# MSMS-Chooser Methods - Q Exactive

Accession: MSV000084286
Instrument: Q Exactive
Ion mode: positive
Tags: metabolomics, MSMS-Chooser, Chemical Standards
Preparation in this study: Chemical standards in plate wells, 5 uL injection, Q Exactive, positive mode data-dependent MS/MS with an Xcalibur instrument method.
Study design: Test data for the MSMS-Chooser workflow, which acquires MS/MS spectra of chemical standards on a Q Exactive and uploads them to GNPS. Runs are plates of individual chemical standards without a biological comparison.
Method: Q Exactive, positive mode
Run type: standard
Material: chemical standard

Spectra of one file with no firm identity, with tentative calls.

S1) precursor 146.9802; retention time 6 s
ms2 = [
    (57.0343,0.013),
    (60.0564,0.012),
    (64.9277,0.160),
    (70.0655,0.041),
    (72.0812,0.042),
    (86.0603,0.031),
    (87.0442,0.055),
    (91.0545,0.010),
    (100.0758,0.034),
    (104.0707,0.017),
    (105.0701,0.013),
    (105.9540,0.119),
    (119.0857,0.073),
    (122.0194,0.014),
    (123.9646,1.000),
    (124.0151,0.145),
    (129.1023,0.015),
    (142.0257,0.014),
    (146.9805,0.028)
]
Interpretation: No confident formula. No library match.

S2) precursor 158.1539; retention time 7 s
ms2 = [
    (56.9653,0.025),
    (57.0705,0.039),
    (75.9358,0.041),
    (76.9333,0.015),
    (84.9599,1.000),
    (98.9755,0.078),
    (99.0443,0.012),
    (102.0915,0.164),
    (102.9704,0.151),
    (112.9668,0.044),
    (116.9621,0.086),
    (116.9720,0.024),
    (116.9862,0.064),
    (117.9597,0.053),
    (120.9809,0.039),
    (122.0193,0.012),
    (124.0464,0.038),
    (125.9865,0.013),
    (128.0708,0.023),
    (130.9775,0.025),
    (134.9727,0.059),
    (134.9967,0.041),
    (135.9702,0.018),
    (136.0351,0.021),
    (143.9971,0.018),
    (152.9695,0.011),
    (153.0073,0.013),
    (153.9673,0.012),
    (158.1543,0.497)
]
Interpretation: Ion formula probably C9H20NO+. The call may need more than this one scan. Much of the strong signal is not assigned to this ion.

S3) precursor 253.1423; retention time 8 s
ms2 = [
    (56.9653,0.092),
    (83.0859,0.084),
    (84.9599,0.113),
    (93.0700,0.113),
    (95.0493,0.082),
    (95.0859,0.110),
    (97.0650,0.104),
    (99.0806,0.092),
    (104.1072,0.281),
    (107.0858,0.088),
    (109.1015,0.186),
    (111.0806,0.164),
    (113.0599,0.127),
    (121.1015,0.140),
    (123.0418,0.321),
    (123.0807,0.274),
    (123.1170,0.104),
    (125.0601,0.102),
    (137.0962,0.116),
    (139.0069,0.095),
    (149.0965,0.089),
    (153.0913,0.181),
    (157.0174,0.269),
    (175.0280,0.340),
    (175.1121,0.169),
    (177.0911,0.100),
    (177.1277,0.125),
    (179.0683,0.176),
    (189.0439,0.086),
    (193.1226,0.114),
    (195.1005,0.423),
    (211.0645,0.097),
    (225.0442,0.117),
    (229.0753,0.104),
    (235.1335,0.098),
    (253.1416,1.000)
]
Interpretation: Losses from the precursor: H2O to 235.1335, C2H4O2 to 193.1226, C5H8O4 to 121.1015, C6H10O4 to 107.0858. Low-mass fragments fit 149.0965 C10H13O+, 125.0601 C7H9O2+, 123.1170 C9H15+, 121.1015 C9H13+, 109.1015 C8H13+, 107.0858 C8H11+, 104.1072 C5H14NO+, 99.0806 C6H11O+, 97.0650 C6H9O+, 95.0859 C7H11+, 93.0700 C7H9+, 83.0859 C6H11+. Often a marker: 104.1072 (choline); isomers are possible. No confident formula. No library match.

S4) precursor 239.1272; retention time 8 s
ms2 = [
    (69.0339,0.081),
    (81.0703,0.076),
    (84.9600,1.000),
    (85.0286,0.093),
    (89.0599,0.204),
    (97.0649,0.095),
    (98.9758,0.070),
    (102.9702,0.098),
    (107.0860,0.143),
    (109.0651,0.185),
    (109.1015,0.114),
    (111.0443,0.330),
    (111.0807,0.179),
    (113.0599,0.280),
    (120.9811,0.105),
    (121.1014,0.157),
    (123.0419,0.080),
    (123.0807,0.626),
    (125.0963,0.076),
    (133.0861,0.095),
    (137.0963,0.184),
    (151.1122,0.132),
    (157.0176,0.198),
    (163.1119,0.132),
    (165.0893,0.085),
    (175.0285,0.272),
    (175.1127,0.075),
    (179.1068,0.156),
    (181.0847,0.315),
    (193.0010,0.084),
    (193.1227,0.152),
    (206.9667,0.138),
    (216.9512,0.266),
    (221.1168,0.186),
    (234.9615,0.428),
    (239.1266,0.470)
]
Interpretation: Ion formula probably C13H19O4+.
Fragment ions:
239.1266 C13H19O4+ precursor
221.1168 C13H17O3+ (H2O lost)
193.1227 C12H17O2+ (CH2O2 lost)
179.1068 C11H15O2+ (C2H4O2 lost)
175.1127 C12H15O+ (CH2O2 + H2O lost)
163.1119 C11H15O+ (C2H4O3 lost)
151.1122 C10H15O+ (C3H4O3 lost)
137.0963 C9H13O+ (C4H6O3 lost)
133.0861 C6H13O3+ (C7H6O lost)
125.0963 C8H13O+ (C5H6O3 lost)
123.0807 C8H11O+ (C5H8O3 lost)
121.1014 C9H13+ (C4H6O4 lost)
113.0599 C6H9O2+ (C7H10O2 lost)
111.0807 C7H11O+ (C6H8O3 lost)
111.0443 C6H7O2+ (C7H12O2 lost)
109.1015 C8H13+ (C5H6O4 lost)
109.0651 C7H9O+ (C6H10O3 lost)
107.0860 C8H11+ (C5H8O4 lost)
97.0649 C6H9O+ (C7H10O3 lost)
89.0599 C4H9O2+ (C9H10O2 lost)
85.0286 C4H5O2+ (C9H14O2 lost)
81.0703 C6H9+ (C7H10O4 lost)
69.0339 C4H5O+ (C9H14O3 lost)

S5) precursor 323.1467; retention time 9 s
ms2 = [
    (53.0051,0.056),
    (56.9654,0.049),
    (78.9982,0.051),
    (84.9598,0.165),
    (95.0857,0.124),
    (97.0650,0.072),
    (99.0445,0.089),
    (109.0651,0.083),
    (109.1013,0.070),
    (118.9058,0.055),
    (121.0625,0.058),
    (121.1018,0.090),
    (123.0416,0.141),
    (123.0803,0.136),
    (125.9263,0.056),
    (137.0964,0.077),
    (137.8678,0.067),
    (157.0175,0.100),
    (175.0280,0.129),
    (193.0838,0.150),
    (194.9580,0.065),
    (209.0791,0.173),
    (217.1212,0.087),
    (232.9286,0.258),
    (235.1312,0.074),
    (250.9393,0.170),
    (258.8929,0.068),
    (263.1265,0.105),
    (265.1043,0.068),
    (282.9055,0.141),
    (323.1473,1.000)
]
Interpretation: Ion formula probably C15H24NaO6+. Another ion of the same compound would help confirm this.
Fragment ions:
323.1473 C15H24NaO6+ precursor
265.1043 C12H18NaO5+ (C3H6O lost)
263.1265 C13H20NaO4+ (C2H4O2 lost)
235.1312 C12H20NaO3+ (C3H4O3 lost)
217.1212 C12H18NaO2+ (C3H6O4 lost)
209.0791 C9H14NaO4+ (C6H10O2 lost)
193.0838 C9H14NaO3+ (C6H10O3 lost)
137.0964 C9H13O+ (C6H11NaO5 lost)
123.0803 C8H11O+
123.0416 C5H8NaO2+
121.1018 C9H13+
121.0625 C6H10NaO+
109.1013 C8H13+
109.0651 C7H9O+
99.0445 C5H7O2+
97.0650 C6H9O+
95.0857 C7H11+

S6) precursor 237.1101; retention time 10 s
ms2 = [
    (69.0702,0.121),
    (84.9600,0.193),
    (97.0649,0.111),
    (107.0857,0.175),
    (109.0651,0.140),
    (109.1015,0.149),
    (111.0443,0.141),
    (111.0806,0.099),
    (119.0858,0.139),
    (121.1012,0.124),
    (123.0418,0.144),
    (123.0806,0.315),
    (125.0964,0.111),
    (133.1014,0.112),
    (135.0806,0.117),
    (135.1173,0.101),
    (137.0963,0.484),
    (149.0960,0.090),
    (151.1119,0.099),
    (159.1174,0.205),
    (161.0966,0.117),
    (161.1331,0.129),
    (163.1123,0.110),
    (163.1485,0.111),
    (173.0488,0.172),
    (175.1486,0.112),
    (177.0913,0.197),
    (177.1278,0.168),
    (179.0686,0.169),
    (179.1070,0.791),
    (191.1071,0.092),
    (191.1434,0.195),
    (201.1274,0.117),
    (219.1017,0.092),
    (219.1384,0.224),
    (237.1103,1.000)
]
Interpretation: Ion formula probably C11H18NaO4+. The call may need more than this one scan.
Fragment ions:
237.1103 C11H18NaO4+ precursor
179.1070 C11H15O2+ (H3NaO2 lost)
179.0686 C8H12NaO3+ (C3H6O lost)
177.0913 C11H13O2+ (H5NaO2 lost)
163.1123 C11H15O+ (H3NaO3 lost)
161.0966 C11H13O+ (H5NaO3 lost)
151.1119 C10H15O+ (CH3NaO3 lost)
149.0960 C10H13O+ (CH5NaO3 lost)
137.0963 C9H13O+ (C2H5NaO3 lost)
135.1173 C10H15+ (CH3NaO4 lost)
135.0806 C9H11O+ (C2H7NaO3 lost)
133.1014 C10H13+ (CH5NaO4 lost)
125.0964 C8H13O+ (C3H5NaO3 lost)
123.0806 C8H11O+ (C3H7NaO3 lost)
123.0418 C5H8NaO2+ (C6H10O2 lost)
121.1012 C9H13+ (C2H5NaO4 lost)
119.0858 C9H11+ (C2H7NaO4 lost)
111.0806 C7H11O+ (C4H7NaO3 lost)
111.0443 C6H7O2+ (C5H11NaO2 lost)
109.1015 C8H13+ (C3H5NaO4 lost)
109.0651 C7H9O+ (C4H9NaO3 lost)
107.0857 C8H11+ (C3H7NaO4 lost)
97.0649 C6H9O+ (C5H9NaO3 lost)
69.0702 C5H9+ (C6H9NaO4 lost)

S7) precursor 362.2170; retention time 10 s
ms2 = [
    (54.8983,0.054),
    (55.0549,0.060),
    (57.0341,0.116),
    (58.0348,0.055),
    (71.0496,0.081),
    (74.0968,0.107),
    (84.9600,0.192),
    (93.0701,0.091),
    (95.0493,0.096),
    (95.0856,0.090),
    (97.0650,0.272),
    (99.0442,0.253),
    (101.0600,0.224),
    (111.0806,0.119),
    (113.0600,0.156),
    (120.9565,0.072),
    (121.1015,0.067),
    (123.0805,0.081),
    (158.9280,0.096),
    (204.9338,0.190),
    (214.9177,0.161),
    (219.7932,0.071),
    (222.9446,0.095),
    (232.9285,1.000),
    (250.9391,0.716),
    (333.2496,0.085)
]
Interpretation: Ion formula probably C17H32NO7+. Much of the strong signal is not assigned to this ion.

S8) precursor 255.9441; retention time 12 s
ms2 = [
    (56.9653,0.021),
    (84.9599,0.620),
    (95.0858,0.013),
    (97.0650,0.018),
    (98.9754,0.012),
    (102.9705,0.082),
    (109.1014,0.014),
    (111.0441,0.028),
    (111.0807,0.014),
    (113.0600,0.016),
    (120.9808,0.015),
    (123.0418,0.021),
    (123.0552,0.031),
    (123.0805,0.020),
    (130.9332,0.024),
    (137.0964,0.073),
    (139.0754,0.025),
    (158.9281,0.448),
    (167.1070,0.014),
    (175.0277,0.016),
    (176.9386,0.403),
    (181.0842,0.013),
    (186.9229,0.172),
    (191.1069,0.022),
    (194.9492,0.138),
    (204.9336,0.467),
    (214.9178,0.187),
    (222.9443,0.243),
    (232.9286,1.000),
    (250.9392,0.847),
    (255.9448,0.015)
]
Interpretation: Reads as inorganic or metal-containing ion.

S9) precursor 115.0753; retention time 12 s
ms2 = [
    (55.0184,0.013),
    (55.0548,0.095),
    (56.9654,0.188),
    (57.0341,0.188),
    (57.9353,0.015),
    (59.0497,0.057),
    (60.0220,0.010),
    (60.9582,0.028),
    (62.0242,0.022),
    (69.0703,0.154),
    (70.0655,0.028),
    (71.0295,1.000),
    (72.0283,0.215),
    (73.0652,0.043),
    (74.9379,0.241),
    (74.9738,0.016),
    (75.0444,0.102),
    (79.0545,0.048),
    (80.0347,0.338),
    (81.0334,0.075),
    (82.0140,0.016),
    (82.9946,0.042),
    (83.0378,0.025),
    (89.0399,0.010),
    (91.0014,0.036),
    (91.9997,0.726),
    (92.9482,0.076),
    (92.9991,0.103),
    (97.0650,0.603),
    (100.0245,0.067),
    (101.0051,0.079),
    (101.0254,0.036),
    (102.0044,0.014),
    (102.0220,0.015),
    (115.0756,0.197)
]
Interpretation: Likely formula C6H10O2 ([M+H]+, ion C6H11O2+). Much of the strong signal is not assigned to this ion.

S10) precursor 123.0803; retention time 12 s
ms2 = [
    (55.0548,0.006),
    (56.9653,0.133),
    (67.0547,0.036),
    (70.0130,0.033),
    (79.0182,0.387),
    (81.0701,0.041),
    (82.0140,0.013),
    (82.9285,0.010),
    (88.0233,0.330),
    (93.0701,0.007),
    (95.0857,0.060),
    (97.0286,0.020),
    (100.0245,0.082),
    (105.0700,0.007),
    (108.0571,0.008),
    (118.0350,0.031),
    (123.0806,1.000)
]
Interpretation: Likely formula C8H10O ([M+H]+, ion C8H11O+).

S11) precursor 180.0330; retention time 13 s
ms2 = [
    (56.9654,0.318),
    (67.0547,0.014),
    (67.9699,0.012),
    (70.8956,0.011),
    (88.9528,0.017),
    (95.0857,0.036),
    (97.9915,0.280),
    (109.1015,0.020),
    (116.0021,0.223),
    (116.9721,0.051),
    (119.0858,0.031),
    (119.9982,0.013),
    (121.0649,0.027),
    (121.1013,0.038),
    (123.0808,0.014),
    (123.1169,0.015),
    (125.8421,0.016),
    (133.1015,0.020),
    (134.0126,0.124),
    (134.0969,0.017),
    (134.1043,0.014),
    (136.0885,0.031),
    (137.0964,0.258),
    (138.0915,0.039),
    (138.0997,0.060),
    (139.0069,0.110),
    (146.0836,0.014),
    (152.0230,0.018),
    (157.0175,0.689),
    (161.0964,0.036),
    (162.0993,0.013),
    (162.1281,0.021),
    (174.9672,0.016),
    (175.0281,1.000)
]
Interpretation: Reads as calcium adduct ion (CaC7H10NO2+).

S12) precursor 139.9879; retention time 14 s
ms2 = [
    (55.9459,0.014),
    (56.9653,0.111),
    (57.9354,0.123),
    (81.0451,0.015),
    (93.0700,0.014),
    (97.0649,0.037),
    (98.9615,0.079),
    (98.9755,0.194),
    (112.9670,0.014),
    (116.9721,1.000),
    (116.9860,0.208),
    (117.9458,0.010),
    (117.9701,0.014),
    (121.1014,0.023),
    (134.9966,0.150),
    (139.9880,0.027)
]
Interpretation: Reads as inorganic or metal-containing ion.

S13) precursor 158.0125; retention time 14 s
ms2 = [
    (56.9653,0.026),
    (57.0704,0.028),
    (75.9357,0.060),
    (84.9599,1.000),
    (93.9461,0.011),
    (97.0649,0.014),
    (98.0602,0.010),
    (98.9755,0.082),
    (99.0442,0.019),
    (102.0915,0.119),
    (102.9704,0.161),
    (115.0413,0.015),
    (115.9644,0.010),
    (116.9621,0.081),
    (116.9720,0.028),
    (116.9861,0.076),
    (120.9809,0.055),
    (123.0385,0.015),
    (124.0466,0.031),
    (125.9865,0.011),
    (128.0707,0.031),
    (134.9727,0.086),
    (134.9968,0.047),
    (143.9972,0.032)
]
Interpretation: Reads as calcium adduct ion (CaC4H8NO3+).

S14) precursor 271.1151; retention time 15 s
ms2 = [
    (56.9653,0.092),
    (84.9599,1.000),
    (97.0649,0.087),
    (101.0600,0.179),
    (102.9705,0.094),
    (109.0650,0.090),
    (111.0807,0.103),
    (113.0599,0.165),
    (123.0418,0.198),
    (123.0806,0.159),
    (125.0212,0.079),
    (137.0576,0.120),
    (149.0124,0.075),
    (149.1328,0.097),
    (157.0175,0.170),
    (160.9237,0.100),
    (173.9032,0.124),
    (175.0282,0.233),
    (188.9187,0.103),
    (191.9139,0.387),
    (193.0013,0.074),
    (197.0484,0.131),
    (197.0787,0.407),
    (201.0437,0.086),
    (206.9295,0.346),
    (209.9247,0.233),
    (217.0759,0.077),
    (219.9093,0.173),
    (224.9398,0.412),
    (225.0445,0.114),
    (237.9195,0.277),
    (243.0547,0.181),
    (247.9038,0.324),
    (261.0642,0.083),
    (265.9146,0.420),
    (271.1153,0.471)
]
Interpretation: Low-mass fragments fit 113.0599 C6H9O2+, 111.0807 C7H11O+, 109.0650 C7H9O+, 101.0600 C5H9O2+. No confident formula. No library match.

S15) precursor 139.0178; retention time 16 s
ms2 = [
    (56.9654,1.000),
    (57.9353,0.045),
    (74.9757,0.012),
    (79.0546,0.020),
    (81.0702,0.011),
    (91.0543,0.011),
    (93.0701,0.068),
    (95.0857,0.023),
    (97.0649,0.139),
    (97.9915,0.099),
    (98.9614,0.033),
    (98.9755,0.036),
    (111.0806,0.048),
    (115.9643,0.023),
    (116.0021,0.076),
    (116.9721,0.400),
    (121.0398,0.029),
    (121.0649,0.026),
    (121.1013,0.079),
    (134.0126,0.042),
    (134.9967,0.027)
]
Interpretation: Reads as calcium adduct ion (CaC4H7N2O+).

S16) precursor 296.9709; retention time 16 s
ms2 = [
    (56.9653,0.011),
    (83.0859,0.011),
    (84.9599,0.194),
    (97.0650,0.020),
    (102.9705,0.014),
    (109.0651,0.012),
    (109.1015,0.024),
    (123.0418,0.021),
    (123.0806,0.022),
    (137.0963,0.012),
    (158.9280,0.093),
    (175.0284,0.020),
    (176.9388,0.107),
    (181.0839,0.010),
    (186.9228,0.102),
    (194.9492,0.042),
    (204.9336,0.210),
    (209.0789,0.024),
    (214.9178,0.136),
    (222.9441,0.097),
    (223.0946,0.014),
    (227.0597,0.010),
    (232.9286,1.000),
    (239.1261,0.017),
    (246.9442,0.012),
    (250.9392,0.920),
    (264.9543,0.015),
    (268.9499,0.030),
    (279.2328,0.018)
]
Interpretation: Reads as inorganic or metal-containing ion.

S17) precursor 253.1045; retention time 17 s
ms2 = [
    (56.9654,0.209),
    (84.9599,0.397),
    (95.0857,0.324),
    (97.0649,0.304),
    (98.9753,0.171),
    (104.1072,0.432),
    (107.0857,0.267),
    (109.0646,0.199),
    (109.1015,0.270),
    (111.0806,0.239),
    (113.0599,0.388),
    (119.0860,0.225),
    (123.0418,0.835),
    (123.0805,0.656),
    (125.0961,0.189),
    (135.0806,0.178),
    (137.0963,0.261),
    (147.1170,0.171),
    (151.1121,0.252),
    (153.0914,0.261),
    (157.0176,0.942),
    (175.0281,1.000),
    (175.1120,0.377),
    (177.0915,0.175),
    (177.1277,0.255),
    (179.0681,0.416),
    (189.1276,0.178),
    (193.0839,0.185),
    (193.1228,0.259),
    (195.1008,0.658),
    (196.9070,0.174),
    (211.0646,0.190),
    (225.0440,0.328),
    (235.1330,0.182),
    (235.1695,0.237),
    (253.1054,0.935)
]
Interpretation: Ion formula probably C11H18NaO5+. The call may need more than this one scan.
Fragment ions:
253.1054 C11H18NaO5+ precursor
193.0839 C9H14NaO3+ (C2H4O2 lost)
179.0681 C8H12NaO3+ (C3H6O2 lost)
177.0915 C11H13O2+ (H5NaO3 lost)
153.0914 C9H13O2+ (C2H5NaO3 lost)
151.1121 C10H15O+ (CH3NaO4 lost)
137.0963 C9H13O+ (C2H5NaO4 lost)
135.0806 C9H11O+ (C2H7NaO4 lost)
125.0961 C8H13O+ (C3H5NaO4 lost)
123.0805 C8H11O+ (C3H7NaO4 lost)
123.0418 C5H8NaO2+ (C6H10O3 lost)
119.0860 C9H11+ (C2H7NaO5 lost)
113.0599 C6H9O2+ (C5H9NaO3 lost)
111.0806 C7H11O+ (C4H7NaO4 lost)
109.1015 C8H13+ (C3H5NaO5 lost)
109.0646 C7H9O+ (C4H9NaO4 lost)
107.0857 C8H11+ (C3H7NaO5 lost)
97.0649 C6H9O+ (C5H9NaO4 lost)
95.0857 C7H11+ (C4H7NaO5 lost)
